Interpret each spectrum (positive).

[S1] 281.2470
(95.085,13.1) C7H11+
(109.101,17.6) C8H13+
(113.060,10.4) C6H9O2+
(123.117,16.2) C9H15+
(137.096,6.3) C9H13O+
(137.133,12.5) C10H17+
(151.111,6.1) C10H15O+
(151.148,13.3) C11H19+
(155.107,6.5) C9H15O2+
(165.164,10.9) C12H21+
(179.143,5.8) C12H19O+
(179.180,6.6) C13H23+
(235.242,18.6) C17H31+
(245.226,7.5) C18H29+
(246.230,28.9)
(263.237,25.6) C18H31O+
(264.240,44.9)
(281.247,100.0) precursor
Composition C18H33O2+; not identified further. RT = 21.3 min

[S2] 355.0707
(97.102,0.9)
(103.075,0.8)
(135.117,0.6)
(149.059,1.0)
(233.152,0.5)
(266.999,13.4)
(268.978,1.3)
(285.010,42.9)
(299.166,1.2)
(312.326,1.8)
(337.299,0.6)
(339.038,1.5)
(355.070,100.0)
Reads as siloxane background ion. RT = 21.5 min

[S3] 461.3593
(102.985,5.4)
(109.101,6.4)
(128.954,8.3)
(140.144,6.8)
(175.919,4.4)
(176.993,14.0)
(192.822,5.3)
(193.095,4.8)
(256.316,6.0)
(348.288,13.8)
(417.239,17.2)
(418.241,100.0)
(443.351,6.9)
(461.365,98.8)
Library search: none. No confident formula. Small ions: 140.144 C9H18N+, 109.101 C8H13+. RT = 21.6 min

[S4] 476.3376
(101.960,6.2)
(133.086,19.6)
(177.112,8.8)
(183.217,6.0)
(195.138,100.0) C12H19O2+
(213.871,5.7)
(283.263,22.2) C18H35O2+
(307.844,5.7)
(346.127,7.8)
(347.184,21.1) C20H27O5+
(363.272,12.9)
(364.145,7.5)
(364.284,9.8) C22H38NO3+
(402.188,8.1)
(415.191,13.4)
(420.201,8.7)
(441.224,6.1)
(465.768,5.7)
Best ion formula, uncertain: C28H46NO5+. This scan alone may not settle the call. RT = 21.8 min

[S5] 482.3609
(104.107,100.0) C5H14NO+
(125.000,4.2) C2H6O4P+
(133.086,1.0)
(167.980,4.4)
(184.073,19.9) C5H15NO4P+
(240.099,1.1)
(421.209,9.8)
(482.360,52.7) precursor
Likely the lipid LPC O-16:0 (C24H52NO6P, [M+H]+). RT = 21.9 min

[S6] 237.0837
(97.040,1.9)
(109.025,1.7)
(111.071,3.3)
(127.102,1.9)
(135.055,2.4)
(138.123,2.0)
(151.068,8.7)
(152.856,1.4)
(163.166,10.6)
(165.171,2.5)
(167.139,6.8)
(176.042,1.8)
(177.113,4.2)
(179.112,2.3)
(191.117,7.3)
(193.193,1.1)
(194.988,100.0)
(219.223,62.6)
Probably not a sample metabolite as such: calcium adduct ion, CaC8H21O3S+. This scan alone may not settle the call. RT = 22.1 min

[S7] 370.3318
(97.101,1.2)
(106.086,100.0) C4H12NO2+
(309.279,28.5) C20H37O2+
(352.321,5.4) C22H42NO2+
Likely the lipid FA 18:1 amide of diethanolamine (C22H43NO3, [M+H]+). RT = 22.4 min

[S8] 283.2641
(95.085,1.5) C7H11+
(97.101,1.0) C7H13+
(99.080,0.7) C6H11O+
(109.101,1.6) C8H13+
(111.117,1.4) C8H15+
(123.117,1.0) C9H15+
(133.086,1.5)
(149.134,0.9)
(151.148,0.7) C11H19+
(176.053,0.6)
(209.080,0.6)
(227.047,3.3)
(247.243,0.8) C18H31+
(256.242,0.6)
(265.218,1.0)
(265.254,2.0) C18H33O+
(283.263,100.0) precursor
Best ion formula, uncertain: C18H35O2+. RT = 22.8 min

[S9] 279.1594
(95.086,13.7) C7H11+
(98.046,5.9)
(109.101,13.7) C8H13+
(111.121,7.1)
(123.117,10.2) C9H15+
(137.133,7.8) C10H17+
(149.023,100.0) C8H5O3+
(166.124,6.4)
(175.157,6.9)
(191.177,7.2)
(201.046,22.5)
(237.956,8.2)
C16H23O4+; most likely C16H22O4 as [M+H]+. No structure assigned. Class: Benzene and substituted derivatives. This scan alone may not settle the call. RT = 22.9 min.
Chance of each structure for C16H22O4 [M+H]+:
Dibutyl phthalate, CCCCOC(=O)c1ccccc1C(=O)OCCCC 0.30
Diisobutyl phthalate, CC(C)COC(=O)c1ccccc1C(=O)OCC(C)C 0.05
Octyl hydrogen phthalate, CCCCCCCCOC(=O)c1ccccc1C(=O)O 0.04
MEHP, CCCCC(CC)COC(=O)c1ccccc1C(=O)O 0.03
other 0.58

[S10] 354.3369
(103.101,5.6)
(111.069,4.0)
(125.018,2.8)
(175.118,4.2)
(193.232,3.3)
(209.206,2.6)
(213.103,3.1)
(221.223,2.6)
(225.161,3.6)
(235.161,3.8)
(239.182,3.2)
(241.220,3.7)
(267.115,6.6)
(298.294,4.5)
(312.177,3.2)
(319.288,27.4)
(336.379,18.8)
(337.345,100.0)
Composition C22H44NO2+; not identified further. This scan alone may not settle the call. Some main peaks are unassigned, so the spectrum may be mixed. RT = 23.0 min

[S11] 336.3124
(112.062,21.0)
(224.187,31.2) C11H22N5+
(336.312,100.0) precursor
[M+H]+ of C19H37N5; best candidate, uncertain: CC(C)(C)CC(C)(C)Nc1ncnc(NC(C)(C)CC(C)(C)C)n1. RT = 23.2 min.
Chance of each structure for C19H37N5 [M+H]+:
CC(C)(C)CC(C)(C)Nc1ncnc(NC(C)(C)CC(C)(C)C)n1 0.51
2-N,4-N-bis(2-ethylhexyl)-1,3,5-triazine-2,4-diamine, CCCCC(CC)CNc1ncnc(NCC(CC)CCCC)n1 0.06
CCC(C)(C)C(C)(C)Nc1ncnc(NC(C)(C)C(C)(C)CC)n1 0.03
other 0.40

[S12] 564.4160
(396.300,2.4)
(424.296,9.1) C26H38N3O2+
(434.281,1.0)
(480.359,64.8) C30H46N3O2+
(490.343,1.4)
(508.354,29.5) C31H46N3O3+
(546.404,1.9)
(564.416,100.0) precursor
Best ion formula, uncertain: C35H54N3O3+. RT = 23.3 min

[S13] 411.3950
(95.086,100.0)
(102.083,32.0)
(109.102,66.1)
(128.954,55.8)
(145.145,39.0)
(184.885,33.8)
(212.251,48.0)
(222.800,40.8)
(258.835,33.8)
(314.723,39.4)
Best ion formula, uncertain: C25H51N2O2+. This scan alone may not settle the call. RT = 23.5 min

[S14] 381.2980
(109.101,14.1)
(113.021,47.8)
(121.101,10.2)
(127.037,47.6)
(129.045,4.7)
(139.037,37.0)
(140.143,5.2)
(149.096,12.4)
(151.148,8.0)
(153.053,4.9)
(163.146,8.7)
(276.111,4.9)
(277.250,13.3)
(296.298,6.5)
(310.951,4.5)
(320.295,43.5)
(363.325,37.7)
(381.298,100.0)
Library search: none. No confident formula. Small ions: 151.148 C11H19+, 149.096 C10H13O+, 140.143 C9H18N+, 129.045 C8H5N2+, 121.101 C9H13+, 109.101 C8H13+. RT = 23.6 min

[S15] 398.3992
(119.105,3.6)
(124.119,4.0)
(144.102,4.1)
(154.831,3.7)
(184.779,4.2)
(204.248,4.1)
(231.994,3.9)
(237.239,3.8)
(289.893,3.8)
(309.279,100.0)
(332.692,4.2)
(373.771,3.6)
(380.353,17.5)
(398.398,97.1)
Best ion formula, uncertain: C25H52NO2+. This scan alone may not settle the call. RT = 23.7 min

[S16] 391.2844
(95.086,4.4) C7H11+
(97.101,7.4) C7H13+
(107.070,6.2) C4H11O3+
(109.101,8.9) C8H13+
(111.117,4.6) C8H15+
(121.102,3.4)
(123.117,6.4) C9H15+
(133.086,88.9)
(149.023,100.0) C8H5O3+
(149.061,2.7)
(149.135,2.5)
(151.097,13.4) C6H15O4+
(151.148,4.0) C11H19+
(167.034,8.1) C8H7O4+
(177.112,13.6)
(195.123,32.1)
(243.726,2.0)
(373.313,3.6)
Best ion formula, uncertain: C24H39O4+. RT = 23.8 min

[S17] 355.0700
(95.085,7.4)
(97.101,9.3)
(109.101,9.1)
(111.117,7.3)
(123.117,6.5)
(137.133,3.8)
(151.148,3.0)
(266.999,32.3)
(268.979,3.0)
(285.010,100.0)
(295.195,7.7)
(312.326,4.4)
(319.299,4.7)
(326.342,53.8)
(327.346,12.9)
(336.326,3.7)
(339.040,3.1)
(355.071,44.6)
Reads as siloxane background ion. RT = 24.0 min

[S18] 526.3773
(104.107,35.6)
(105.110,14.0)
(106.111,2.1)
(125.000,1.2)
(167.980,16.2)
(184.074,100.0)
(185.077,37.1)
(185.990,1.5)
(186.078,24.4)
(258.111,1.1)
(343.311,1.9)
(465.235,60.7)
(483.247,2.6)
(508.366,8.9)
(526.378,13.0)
Best ion formula, uncertain: C26H55NO7P+. The selected precursor is its M+2 isotope peak. RT = 24.2 min

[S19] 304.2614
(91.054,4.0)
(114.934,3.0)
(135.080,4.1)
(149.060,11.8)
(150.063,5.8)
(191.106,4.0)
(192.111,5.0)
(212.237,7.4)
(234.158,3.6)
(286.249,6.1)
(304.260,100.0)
Composition C18H35NNaO+; not identified further. This ion alone may not settle the call. RT = 24.2 min

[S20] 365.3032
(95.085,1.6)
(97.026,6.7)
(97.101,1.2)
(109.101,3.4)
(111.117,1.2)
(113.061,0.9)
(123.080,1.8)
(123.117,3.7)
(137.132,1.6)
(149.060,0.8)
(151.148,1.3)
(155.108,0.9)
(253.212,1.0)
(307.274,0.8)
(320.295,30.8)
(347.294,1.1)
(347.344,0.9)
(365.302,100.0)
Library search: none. No confident formula. Small ions: 137.132 C10H17+, 123.117 C9H15+, 109.101 C8H13+, 95.085 C7H11+. RT = 24.6 min

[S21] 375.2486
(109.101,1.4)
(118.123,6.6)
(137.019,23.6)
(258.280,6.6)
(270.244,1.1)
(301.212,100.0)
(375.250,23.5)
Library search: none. Ranked ion formulas (unconfirmed): C18H35N2O6+ (score 0.70, explains 84%). Top candidate: [M+H]+ of C18H34N2O6. Under C18H35N2O6+: peaks explained: 301.212 C15H29N2O4+, 137.019 C2H5N2O5+, 118.123 C6H16NO+. RT = 24.7 min

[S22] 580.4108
(149.096,1.9)
(291.194,12.1) C18H27O3+
(301.212,83.5) C15H29N2O4+
(302.215,19.0)
(356.236,2.7)
(375.252,7.8)
(376.260,22.3) C21H34N3O3+
(412.296,14.4) C25H38N3O2+
(440.291,40.1) C26H38N3O3+
(496.354,100.0) C30H46N3O3+
(524.349,25.0) C31H46N3O4+
(562.401,1.1)
(580.412,21.7) precursor
Best ion formula, uncertain: C35H54N3O4+. RT = 25.0 min

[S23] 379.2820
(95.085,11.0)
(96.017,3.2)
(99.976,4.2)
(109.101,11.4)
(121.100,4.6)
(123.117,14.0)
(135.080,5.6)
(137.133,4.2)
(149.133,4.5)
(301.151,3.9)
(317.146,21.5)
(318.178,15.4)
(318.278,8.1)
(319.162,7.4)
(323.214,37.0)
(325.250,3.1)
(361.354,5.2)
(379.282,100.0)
Best ion formula, uncertain: C21H40NaO4+. This ion alone may not settle the call. RT = 25.0 min

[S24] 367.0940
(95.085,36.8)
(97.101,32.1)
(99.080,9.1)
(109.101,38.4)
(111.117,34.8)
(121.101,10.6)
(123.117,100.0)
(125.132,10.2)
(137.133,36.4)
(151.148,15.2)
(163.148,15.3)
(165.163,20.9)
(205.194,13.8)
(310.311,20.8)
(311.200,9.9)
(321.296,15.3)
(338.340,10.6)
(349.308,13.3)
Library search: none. No confident formula. Small ions: 165.163 C12H21+, 163.148 C12H19+, 151.148 C11H19+, 137.133 C10H17+, 125.132 C9H17+, 123.117 C9H15+, 121.101 C9H13+, 111.117 C8H15+, 109.101 C8H13+, 97.101 C7H13+, 95.085 C7H11+. RT = 25.2 min

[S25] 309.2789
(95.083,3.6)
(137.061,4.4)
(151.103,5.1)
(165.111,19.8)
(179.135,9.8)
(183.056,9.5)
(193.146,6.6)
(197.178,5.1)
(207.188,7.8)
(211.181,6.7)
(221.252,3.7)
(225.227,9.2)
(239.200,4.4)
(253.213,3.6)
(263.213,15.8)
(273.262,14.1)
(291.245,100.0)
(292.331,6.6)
Composition C20H37O2+; not identified further. This scan alone may not settle the call. Some main peaks are unassigned, so the spectrum may be mixed. RT = 25.6 min

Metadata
Sample origin: Homo sapiens
MS platform: LTQ Orbitrap Velos
Run details: time: 0 h; material: primary lung fibroblasts; treatment: icMERS-CoV infection; method: lipidomics LC-MS/MS, positive mode, HSS T3, LTQ Orbitrap Velos
Project: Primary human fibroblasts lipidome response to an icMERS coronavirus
